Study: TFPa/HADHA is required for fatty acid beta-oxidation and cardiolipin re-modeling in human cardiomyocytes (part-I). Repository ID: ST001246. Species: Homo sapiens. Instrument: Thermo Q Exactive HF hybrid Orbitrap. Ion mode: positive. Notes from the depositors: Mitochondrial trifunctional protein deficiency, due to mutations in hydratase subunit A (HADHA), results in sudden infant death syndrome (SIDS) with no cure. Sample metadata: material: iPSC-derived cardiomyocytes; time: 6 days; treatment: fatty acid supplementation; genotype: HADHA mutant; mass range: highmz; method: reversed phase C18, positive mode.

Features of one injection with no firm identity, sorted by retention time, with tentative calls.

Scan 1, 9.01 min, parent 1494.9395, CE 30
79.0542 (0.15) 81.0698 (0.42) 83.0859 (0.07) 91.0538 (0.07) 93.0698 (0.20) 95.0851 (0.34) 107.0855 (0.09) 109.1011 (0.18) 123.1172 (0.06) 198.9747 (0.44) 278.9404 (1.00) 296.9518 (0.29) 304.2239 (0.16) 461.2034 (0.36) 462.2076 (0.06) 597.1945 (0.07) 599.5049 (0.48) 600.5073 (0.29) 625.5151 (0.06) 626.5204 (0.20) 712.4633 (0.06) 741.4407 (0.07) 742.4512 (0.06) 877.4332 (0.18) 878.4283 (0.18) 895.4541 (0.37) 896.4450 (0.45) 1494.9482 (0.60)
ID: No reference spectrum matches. No formula scored well. Low-mass fragments fit 123.1172 C9H15+, 109.1011 C8H13+, 107.0855 C8H11+, 95.0851 C7H11+, 93.0698 C7H9+, 91.0538 C7H7+, 83.0859 C6H11+, 81.0698 C6H9+, 79.0542 C6H7+. The spectrum may be mixed.

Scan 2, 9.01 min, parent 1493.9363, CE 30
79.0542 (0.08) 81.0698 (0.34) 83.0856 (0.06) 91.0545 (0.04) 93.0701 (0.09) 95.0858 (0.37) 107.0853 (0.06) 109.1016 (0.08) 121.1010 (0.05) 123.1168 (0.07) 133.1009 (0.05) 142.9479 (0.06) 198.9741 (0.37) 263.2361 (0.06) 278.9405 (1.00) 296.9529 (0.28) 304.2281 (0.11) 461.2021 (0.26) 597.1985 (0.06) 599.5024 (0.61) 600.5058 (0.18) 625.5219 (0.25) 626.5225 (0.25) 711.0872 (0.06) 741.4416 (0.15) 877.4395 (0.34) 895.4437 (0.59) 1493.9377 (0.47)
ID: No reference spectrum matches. No formula scored well. Low-mass fragments fit 133.1009 C10H13+, 123.1168 C9H15+, 121.1010 C9H13+, 109.1016 C8H13+, 107.0853 C8H11+, 95.0858 C7H11+, 93.0701 C7H9+, 83.0856 C6H11+, 81.0698 C6H9+, 79.0542 C6H7+. The spectrum may be mixed.

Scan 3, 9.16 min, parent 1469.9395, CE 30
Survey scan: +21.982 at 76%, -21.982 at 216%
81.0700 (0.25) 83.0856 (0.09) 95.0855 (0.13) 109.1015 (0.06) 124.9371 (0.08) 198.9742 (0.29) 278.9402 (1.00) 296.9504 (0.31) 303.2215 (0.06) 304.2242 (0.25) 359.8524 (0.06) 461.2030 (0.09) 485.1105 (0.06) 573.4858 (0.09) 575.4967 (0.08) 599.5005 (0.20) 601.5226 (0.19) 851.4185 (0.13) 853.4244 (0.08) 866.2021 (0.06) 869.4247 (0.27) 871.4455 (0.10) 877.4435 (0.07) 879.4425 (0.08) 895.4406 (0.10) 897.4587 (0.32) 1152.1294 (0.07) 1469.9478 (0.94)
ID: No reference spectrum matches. No formula scored well. Low-mass fragments fit 109.1015 C8H13+, 95.0855 C7H11+, 83.0856 C6H11+, 81.0700 C6H9+.

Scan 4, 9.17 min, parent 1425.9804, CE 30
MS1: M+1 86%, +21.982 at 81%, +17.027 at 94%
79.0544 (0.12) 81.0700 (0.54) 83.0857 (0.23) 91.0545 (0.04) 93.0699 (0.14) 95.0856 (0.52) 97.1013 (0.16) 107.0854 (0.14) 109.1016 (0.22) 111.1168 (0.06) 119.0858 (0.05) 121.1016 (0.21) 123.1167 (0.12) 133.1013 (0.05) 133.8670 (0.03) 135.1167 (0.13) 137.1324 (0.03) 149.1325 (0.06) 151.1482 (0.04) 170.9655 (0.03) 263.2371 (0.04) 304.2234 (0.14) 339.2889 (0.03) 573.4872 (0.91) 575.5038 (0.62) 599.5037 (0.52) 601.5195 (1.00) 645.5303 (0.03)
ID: Ion formula C79H143O17P2+; adduct and structure open. Some main peaks are unassigned, so the spectrum may be mixed.

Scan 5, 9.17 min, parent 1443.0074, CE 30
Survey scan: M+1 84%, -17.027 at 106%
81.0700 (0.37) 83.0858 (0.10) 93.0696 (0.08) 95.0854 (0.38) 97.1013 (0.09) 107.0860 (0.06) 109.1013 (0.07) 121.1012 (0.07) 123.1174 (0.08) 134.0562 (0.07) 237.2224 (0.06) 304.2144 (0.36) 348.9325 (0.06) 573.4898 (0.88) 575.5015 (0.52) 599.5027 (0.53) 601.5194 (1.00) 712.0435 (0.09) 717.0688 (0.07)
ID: Ion formula C79H146NO17P2+; adduct and structure open. Some main peaks are unassigned, so the spectrum may be mixed.

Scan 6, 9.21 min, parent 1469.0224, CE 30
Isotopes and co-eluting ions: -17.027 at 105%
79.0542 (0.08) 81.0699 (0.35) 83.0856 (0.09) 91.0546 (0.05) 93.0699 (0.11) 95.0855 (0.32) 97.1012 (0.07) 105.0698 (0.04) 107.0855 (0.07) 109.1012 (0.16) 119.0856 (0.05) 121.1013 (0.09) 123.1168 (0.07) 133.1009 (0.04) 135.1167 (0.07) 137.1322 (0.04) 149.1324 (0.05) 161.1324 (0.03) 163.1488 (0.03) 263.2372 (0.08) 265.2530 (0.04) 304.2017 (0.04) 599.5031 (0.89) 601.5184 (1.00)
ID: Ion formula C81H148NO17P2+; adduct and structure open. Some main peaks are unassigned, so the spectrum may be mixed.

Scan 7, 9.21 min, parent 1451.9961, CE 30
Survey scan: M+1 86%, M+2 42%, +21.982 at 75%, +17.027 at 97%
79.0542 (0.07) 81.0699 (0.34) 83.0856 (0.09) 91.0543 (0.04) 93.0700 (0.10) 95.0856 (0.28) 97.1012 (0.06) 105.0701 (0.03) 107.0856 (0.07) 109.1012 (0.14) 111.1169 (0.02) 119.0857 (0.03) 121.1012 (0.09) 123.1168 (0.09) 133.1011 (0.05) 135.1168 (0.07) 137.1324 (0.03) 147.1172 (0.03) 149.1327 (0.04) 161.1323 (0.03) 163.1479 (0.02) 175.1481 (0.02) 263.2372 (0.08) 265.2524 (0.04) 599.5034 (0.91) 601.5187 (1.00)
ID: Ion formula C81H145O17P2+; adduct and structure open. Some main peaks are unassigned, so the spectrum may be mixed.

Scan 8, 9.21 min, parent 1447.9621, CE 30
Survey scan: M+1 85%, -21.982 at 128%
79.0545 (0.03) 81.0700 (0.20)(C6H9+) 83.0855 (0.10)(C6H11+) 93.0701 (0.07)(C7H9+) 95.0856 (0.20)(C7H11+) 97.1012 (0.06)(C7H13+) 107.0858 (0.06)(C8H11+) 109.1013 (0.07)(C8H13+) 121.1012 (0.08)(C9H13+) 123.1167 (0.03) 135.1173 (0.03) 149.1329 (0.03) 176.9928 (0.09)(C3H7NaO5P+) 195.0029 (0.06)(C3H9NaO6P+) 256.9587 (0.20)(C3H8NaO8P2+) 274.9693 (1.00)(C3H10NaO9P2+) 304.2054 (0.07) 573.4887 (0.23) 575.5038 (0.13) 599.5018 (0.15) 601.5179 (0.24) 847.4505 (0.25) 849.4637 (0.14) 873.4680 (0.18) 875.4824 (0.27) 1447.9458 (0.16)(precursor)
ID: Ion formula probably C79H142NaO17P2+. Estimated probability 0.53.

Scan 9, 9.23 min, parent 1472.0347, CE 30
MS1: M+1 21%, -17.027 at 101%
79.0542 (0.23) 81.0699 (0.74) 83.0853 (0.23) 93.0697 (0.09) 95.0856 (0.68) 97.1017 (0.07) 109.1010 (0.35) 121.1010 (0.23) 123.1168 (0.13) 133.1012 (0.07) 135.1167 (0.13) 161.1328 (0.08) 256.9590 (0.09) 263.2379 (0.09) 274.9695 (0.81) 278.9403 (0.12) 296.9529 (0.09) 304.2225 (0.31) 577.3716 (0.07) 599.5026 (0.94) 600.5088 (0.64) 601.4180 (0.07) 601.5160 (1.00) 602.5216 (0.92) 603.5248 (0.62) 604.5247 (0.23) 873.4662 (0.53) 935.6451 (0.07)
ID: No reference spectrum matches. No formula scored well. Low-mass fragments fit 161.1328 C12H17+, 135.1167 C10H15+, 133.1012 C10H13+, 123.1168 C9H15+, 121.1010 C9H13+, 109.1010 C8H13+, 97.1017 C7H13+, 95.0856 C7H11+, 93.0697 C7H9+, 83.0853 C6H11+, 81.0699 C6H9+, 79.0542 C6H7+.

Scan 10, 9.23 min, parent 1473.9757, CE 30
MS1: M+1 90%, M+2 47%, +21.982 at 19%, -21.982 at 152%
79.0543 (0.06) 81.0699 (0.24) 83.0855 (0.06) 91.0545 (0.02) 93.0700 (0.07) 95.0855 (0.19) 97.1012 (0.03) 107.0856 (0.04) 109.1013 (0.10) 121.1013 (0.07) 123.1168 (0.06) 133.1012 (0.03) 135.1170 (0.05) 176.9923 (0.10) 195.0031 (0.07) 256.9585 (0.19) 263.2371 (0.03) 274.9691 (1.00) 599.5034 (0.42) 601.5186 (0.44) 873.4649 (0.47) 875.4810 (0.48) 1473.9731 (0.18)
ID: Probably CL 72:7, C81H144O17P2, as [M+Na]+.

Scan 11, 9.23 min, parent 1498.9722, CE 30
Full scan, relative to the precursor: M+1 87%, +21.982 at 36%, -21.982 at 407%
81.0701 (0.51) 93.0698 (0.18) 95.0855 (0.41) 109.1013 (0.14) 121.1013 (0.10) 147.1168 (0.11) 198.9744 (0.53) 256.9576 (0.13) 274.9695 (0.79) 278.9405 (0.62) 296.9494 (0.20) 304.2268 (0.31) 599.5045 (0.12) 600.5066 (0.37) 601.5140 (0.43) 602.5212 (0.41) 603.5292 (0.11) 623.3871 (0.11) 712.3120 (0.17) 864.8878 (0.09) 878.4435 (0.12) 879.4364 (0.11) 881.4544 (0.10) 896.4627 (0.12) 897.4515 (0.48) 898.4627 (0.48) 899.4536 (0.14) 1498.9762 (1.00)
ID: Ion formula probably C83H144NaO17P2+. The selected precursor is its M+1 isotope peak.

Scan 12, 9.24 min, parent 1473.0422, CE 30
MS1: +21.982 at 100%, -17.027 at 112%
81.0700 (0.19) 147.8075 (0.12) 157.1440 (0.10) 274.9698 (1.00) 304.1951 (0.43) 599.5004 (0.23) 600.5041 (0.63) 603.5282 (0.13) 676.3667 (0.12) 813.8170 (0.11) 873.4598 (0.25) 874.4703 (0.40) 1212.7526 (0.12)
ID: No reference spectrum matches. No formula scored well. Low-mass fragments fit 157.1440 C7H17N4+, 81.0700 C6H9+.

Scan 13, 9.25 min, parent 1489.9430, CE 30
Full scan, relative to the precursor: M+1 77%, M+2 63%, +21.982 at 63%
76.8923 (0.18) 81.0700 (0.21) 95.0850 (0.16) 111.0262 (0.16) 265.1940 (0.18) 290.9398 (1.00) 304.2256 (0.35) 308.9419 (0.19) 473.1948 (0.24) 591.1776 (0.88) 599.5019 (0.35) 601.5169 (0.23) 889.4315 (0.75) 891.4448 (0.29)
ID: Ion formula probably C81H144KO17P2+. This ion alone may not settle the call. Some main peaks are unassigned, so the spectrum may be mixed.

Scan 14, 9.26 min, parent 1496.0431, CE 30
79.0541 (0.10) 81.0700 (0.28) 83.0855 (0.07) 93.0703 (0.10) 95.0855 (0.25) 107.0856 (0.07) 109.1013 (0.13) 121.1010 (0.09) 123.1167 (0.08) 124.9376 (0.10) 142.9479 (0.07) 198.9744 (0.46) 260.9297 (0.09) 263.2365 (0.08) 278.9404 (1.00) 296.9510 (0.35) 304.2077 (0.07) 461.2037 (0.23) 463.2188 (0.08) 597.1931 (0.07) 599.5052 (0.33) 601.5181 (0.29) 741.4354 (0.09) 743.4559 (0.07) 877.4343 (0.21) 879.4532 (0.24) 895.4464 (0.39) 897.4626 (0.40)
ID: Ion formula probably C83H150NO17P2+. The selected precursor is its M+1 isotope peak. Estimated probability 0.74. The spectrum may be mixed.

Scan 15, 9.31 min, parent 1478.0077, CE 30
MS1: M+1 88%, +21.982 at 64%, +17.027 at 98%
79.0544 (0.25)(C6H7+) 81.0700 (1.00)(C6H9+) 83.0856 (0.22)(C6H11+) 91.0543 (0.07)(C7H7+) 93.0699 (0.38)(C7H9+) 95.0856 (0.79)(C7H11+) 97.0648 (0.04)(C6H9O+) 97.1013 (0.18)(C7H13+) 105.0697 (0.06)(C8H9+) 107.0858 (0.23)(C8H11+) 109.1012 (0.39)(C8H13+) 119.0858 (0.08)(C9H11+) 121.1011 (0.24)(C9H13+) 123.1166 (0.23)(C9H15+) 133.1015 (0.14)(C10H13+) 135.1166 (0.08)(C10H15+) 147.1167 (0.04)(C11H15+) 149.1326 (0.05)(C11H17+) 161.1334 (0.05)(C12H17+) 163.1484 (0.04)(C12H19+) 263.2379 (0.06)(C18H31O+) 274.9688 (0.16) 304.2100 (0.24) 599.5031 (0.85) 601.5176 (0.60) 625.5180 (0.57) 627.5342 (0.70) 713.1946 (0.05)
ID: Tentatively the lipid CL 74:8 (C83H146O17P2, [M+H]+). Estimated probability 0.54.
